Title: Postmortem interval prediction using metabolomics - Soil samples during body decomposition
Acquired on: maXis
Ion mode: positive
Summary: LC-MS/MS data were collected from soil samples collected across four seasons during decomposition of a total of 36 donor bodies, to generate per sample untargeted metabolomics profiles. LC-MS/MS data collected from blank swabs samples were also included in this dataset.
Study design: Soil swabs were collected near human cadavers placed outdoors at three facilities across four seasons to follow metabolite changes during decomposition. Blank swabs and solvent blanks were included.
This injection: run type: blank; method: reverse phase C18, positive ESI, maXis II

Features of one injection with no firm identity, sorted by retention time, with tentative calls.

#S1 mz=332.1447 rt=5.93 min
strong (>30%): 149.059 [C9H9O2+] 150.066
medium (5-30%): 149.023 [C8H5O3+] 151.044 291.195 315.107 316.113 327.922
weak (<5%): 249.098
Annotation: Tentatively Diethylene glycol dibenzoate, O=C(OCCOCCOC(=O)c1ccccc1)c1ccccc1 (C18H18O5, [M+NH4]+). This scan alone may not settle the call.
Structure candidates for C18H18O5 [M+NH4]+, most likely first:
65% Diethylene glycol dibenzoate, O=C(OCCOCCOC(=O)c1ccccc1)c1ccccc1
35% none of these

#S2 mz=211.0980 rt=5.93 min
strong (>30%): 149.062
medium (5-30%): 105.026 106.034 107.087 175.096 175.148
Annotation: Composition C11H15O4+; not identified further. This scan alone may not settle the call. Some main peaks are unassigned, so the spectrum may be mixed.

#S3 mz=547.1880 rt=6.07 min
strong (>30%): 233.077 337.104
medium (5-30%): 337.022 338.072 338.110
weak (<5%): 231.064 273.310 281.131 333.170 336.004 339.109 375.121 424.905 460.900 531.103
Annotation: Formula candidates: C26H31N2O11+ (score 0.15, explains 78%).

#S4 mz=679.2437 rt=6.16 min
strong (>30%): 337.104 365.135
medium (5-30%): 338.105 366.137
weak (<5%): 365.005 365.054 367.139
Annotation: Formula candidates: C29H43O18+ (score 0.39, explains 94%).

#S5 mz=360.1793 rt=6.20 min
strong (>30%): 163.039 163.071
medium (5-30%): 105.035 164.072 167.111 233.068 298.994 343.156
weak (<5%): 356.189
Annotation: Tentative composition C20H26NO5+. Some main peaks are unassigned, so the spectrum may be mixed.

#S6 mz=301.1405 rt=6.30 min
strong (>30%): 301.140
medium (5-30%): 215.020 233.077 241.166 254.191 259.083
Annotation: Tentative composition C16H22NaO4+. This scan alone may not settle the call.

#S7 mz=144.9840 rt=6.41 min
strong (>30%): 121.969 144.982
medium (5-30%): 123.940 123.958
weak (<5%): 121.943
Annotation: Composition C5H2N2NaS+; not identified further. This scan alone may not settle the call.

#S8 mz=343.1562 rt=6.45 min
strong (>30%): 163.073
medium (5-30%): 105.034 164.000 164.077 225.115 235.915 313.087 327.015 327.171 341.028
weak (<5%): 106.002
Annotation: Tentative composition C20H23O5+. This scan alone may not settle the call. Some main peaks are unassigned, so the spectrum may be mixed.

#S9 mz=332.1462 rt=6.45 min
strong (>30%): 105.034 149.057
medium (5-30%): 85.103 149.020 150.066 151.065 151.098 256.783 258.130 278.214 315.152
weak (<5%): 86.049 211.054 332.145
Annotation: Tentative composition C18H22NO5+. Some main peaks are unassigned, so the spectrum may be mixed.

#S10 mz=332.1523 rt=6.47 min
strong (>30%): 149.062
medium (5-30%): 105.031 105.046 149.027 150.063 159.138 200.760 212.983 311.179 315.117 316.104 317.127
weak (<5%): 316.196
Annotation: Tentative composition C18H22NO5+. This scan alone may not settle the call. Some main peaks are unassigned, so the spectrum may be mixed.

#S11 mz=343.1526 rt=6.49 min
strong (>30%): 163.077 [C10H11O2+]
medium (5-30%): 105.023 105.035 163.049 164.050 164.077 187.025 222.939 275.117 309.001 323.160
weak (<5%): 103.084 341.235
Annotation: [M+H]+ of C20H22O5; probably Di(propylene glycol) dibenzoate, CC(COCC(C)OC(=O)c1ccccc1)OC(=O)c1ccccc1 or a near isomer. Likely class: Benzene and substituted derivatives. This scan alone may not settle the call.
Structure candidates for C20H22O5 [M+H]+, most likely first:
35% Di(propylene glycol) dibenzoate, CC(COCC(C)OC(=O)c1ccccc1)OC(=O)c1ccccc1
8% 2-(2-benzoyloxypropoxy)propyl benzoate, CC(COC(=O)c1ccccc1)OCC(C)OC(=O)c1ccccc1
7% 3-(3-benzoyloxypropoxy)propyl benzoate, O=C(OCCCOCCCOC(=O)c1ccccc1)c1ccccc1
6% 2-(1-benzoyloxypropan-2-yloxy)propyl benzoate, CC(COC(=O)c1ccccc1)OC(C)COC(=O)c1ccccc1
44% none of these

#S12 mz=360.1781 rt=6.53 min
strong (>30%): 163.076 [C10H11O2+]
medium (5-30%): 105.033 [C7H5O+] 164.077 188.027 226.927 232.102 308.955 343.138 344.152 [C19H22NO5+ loss of CH4] 357.215
Annotation: Tentatively Di(propylene glycol) dibenzoate, CC(COCC(C)OC(=O)c1ccccc1)OC(=O)c1ccccc1 (C20H22O5, [M+NH4]+). Likely class: Benzene and substituted derivatives.
Structure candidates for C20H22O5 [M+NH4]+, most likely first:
60% Di(propylene glycol) dibenzoate, CC(COCC(C)OC(=O)c1ccccc1)OC(=O)c1ccccc1
14% 2-(2-benzoyloxypropoxy)propyl benzoate, CC(COC(=O)c1ccccc1)OCC(C)OC(=O)c1ccccc1
6% 2-(1-benzoyloxypropan-2-yloxy)propyl benzoate, CC(COC(=O)c1ccccc1)OC(C)COC(=O)c1ccccc1
4% 3-(3-benzoyloxypropoxy)propyl benzoate, O=C(OCCCOCCCOC(=O)c1ccccc1)c1ccccc1
16% none of these

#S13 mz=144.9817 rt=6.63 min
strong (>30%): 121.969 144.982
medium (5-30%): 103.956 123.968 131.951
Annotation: Composition C5H2N2NaS+; not identified further. This scan alone may not settle the call. Some main peaks are unassigned, so the spectrum may be mixed.

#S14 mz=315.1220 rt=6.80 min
strong (>30%): 149.061 [C9H9O2+]
medium (5-30%): 105.034 [C7H5O+ benzoyl] 150.060
weak (<5%): 142.951 239.035 240.172 280.087 313.191
Annotation: Likely Diethylene glycol dibenzoate, O=C(OCCOCCOC(=O)c1ccccc1)c1ccccc1 (C18H18O5, [M+H]+).
Structure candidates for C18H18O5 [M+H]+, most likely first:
74% Diethylene glycol dibenzoate, O=C(OCCOCCOC(=O)c1ccccc1)c1ccccc1
26% none of these

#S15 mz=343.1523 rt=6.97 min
strong (>30%): 163.054 [C13H7+] 163.076 [C10H11O2+]
medium (5-30%): 105.033 [C7H5O+] 106.017 163.014 164.080 200.988
weak (<5%): 301.135 301.211 341.289
Annotation: Tentatively Di(propylene glycol) dibenzoate, CC(COCC(C)OC(=O)c1ccccc1)OC(=O)c1ccccc1 (C20H22O5, [M+H]+). Likely class: Benzene and substituted derivatives.
Structure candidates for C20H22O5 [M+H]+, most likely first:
58% Di(propylene glycol) dibenzoate, CC(COCC(C)OC(=O)c1ccccc1)OC(=O)c1ccccc1
11% 2-(2-benzoyloxypropoxy)propyl benzoate, CC(COC(=O)c1ccccc1)OCC(C)OC(=O)c1ccccc1
10% 3-(3-benzoyloxypropoxy)propyl benzoate, O=C(OCCCOCCCOC(=O)c1ccccc1)c1ccccc1
9% 2-(1-benzoyloxypropan-2-yloxy)propyl benzoate, CC(COC(=O)c1ccccc1)OC(C)COC(=O)c1ccccc1
12% none of these
